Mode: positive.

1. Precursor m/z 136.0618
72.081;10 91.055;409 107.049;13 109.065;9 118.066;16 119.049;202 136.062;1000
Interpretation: Ion formula C5H6N5+; adduct and structure open. Observed at 0.3 min.

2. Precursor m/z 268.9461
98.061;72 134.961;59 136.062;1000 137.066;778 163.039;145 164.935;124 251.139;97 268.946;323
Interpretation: Likely inorganic or metal-containing ion. A better scan would help confirm this. Observed at 0.3 min.

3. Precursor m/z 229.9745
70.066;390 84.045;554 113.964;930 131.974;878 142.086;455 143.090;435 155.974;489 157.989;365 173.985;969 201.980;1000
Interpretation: Likely inorganic or metal-containing ion. A better scan would help confirm this. Observed at 0.3 min.

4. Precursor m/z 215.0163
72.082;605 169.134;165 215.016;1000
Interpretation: Likely inorganic or metal-containing ion. A better scan would help confirm this. Observed at 0.3 min.

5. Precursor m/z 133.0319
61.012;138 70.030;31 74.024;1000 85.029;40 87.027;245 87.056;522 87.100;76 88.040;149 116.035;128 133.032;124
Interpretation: Ion formula C5H9O2S+; adduct and structure open. A better scan would help confirm this. Much of the strong signal is not assigned to this ion. Observed at 0.3 min.

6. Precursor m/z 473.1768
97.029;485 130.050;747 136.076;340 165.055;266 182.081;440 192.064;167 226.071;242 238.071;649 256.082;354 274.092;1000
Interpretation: Tentative composition C20H29N2O11+. Observed at 0.3 min.
Annotated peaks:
  97.029 = C5H5O2+
  130.050 = C5H8NO3+
  136.076 = C8H10NO+
  165.055 = C9H9O3+
  182.081 = C9H12NO3+
  226.071 = C10H12NO5+
  238.071 = C11H12NO5+
  256.082 = C11H14NO6+
  274.092 = C11H16NO7+ (C9H13NO4 lost)

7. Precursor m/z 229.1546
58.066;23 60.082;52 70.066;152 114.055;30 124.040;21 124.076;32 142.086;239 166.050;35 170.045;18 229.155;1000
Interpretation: Tentatively Tmap, CC(C(=O)N1CCCC1C(=O)[O-])[N+](C)(C)C (C11H21N2O3, [M]+). Likely class: Carboxylic acids and derivatives. Observed at 0.4 min.
Ranked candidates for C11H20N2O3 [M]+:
  Tmap, CC(C(=O)N1CCCC1C(=O)[O-])[N+](C)(C)C 70%
  something else 30%
Annotated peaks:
  58.066 = C3H8N+ (C8H13NO3 lost)
  60.082 = C3H10N+ (C8H11NO3 lost)
  70.066 = C4H8N+ (C7H13NO3 lost)
  114.055 = C5H8NO2+ (C6H13NO lost)
  124.040 = C6H6NO2+ (C5H15NO lost)
  124.076 = C7H10NO+ (C4H11NO2 lost)
  142.086 = C7H12NO2+ (C4H9NO lost)
  229.155 = C11H21N2O3+ precursor

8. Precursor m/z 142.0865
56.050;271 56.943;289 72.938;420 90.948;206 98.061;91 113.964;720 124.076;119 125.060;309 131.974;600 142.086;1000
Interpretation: Ion formula C7H12NO2+; adduct and structure open. Possibly formed in the source. Much of the strong signal is not assigned to this ion. Observed at 0.4 min.

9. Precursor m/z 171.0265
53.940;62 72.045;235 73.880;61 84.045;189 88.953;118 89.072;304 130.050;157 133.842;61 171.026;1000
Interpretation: No formula scored well. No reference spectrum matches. Observed at 0.4 min.

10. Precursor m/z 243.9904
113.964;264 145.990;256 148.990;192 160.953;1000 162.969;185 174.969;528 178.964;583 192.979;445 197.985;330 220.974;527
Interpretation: Likely inorganic or metal-containing ion. Observed at 0.4 min.

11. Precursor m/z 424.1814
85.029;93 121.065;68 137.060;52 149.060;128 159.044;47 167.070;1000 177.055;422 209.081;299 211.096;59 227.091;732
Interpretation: [M+NH4]+ of C17H26O11; a weak lead is COc1cc(C(O)C(CO)OC2OC(CO)C(O)C(O)C2O)cc(OC)c1O or something close to it. Observed at 0.4 min.
Ranked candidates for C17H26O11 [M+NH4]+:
  COc1cc(C(O)C(O)CO)cc(OC)c1OC1OC(CO)C(O)C(O)C1O 15%
  COc1cc(C(O)C(CO)OC2OC(CO)C(O)C(O)C2O)cc(OC)c1O 13%
  COc1cc(C(OC2OC(CO)C(O)C(O)C2O)C(O)CO)cc(OC)c1O 12%
  COc1cc(C(O)C(O)COC2OC(CO)C(O)C(O)C2O)cc(OC)c1O 3%
  something else 57%
Annotated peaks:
  85.029 = C4H5O2+
  121.065 = C8H9O+
  137.060 = C8H9O2+
  149.060 = C9H9O2+
  159.044 = C10H7O2+
  167.070 = C9H11O3+
  177.055 = C10H9O3+
  209.081 = C11H13O4+
  211.096 = C11H15O4+
  227.091 = C11H15O5+ (C6H15NO6 lost)

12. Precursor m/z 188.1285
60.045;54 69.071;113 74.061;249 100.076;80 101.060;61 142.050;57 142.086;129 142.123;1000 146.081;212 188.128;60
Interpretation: Tentatively CC(O)C(NC1CCCC1)C(=O)O (C9H17NO3, [M+H]+). Likely class: Carboxylic acids and derivatives. Observed at 0.5 min.
Ranked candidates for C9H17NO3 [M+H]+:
  CC(O)C(NC1CCCC1)C(=O)O 64%
  3-methyl-2-(2-oxopropylamino)pentanoic acid, CCC(C)C(NCC(C)=O)C(=O)O 8%
  4-methyl-2-(2-oxopropylamino)pentanoic acid, CC(=O)CNC(CC(C)C)C(=O)O 3%
  something else 25%
Annotated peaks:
  60.045 = C2H6NO+ (C7H12O2 lost)
  69.071 = C5H9+ (C4H9NO3 lost)
  74.061 = C3H8NO+ (C6H10O2 lost)
  100.076 = C5H10NO+ (C4H8O2 lost)
  101.060 = C5H9O2+ (C4H9NO lost)
  142.086 = C7H12NO2+ (C2H6O lost)
  142.123 = C8H16NO+ (CH2O2 lost)
  146.081 = C6H12NO3+ (C3H6 lost)
  188.128 = C9H18NO3+ precursor

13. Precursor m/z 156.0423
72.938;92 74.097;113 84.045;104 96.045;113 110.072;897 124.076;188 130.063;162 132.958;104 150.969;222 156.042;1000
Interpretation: Tentative composition C3H11NO4P+. This spectrum alone may not be enough to confirm it. Observed at 0.5 min.

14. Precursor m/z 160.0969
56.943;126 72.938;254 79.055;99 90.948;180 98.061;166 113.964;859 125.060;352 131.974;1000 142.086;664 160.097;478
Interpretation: Tentative composition C7H14NO3+. Much of the strong signal is not assigned to this ion. Observed at 0.5 min.

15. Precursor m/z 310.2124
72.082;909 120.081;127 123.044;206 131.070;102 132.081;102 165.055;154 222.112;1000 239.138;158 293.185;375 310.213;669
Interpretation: Tentatively NCCCCNCCCNC(=O)CCc1ccc(O)c(O)c1 (C16H27N3O3, [M+H]+). Observed at 0.5 min.
Ranked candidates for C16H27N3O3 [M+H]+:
  NCCCCNCCCNC(=O)CCc1ccc(O)c(O)c1 53%
  NCCCNCCCCNC(=O)CCc1ccc(O)c(O)c1 27%
  something else 20%
Annotated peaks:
  72.082 = C4H10N+
  120.081 = C8H10N+ (C8H18N2O3 lost)
  123.044 = C7H7O2+ (C9H21N3O lost)
  131.070 = C6H11O3+ (C10H17N3 lost)
  132.081 = C9H10N+ (C7H18N2O3 lost)
  165.055 = C9H9O3+ (C7H19N3 lost)
  222.112 = C12H16NO3+ (C4H12N2 lost)
  310.213 = C16H28N3O3+ precursor

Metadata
Source: Solanum tuberosum
Acquired on: Orbitrap
Extract: methanol with 1% acetic acid
Material: tuber skin (periderm)
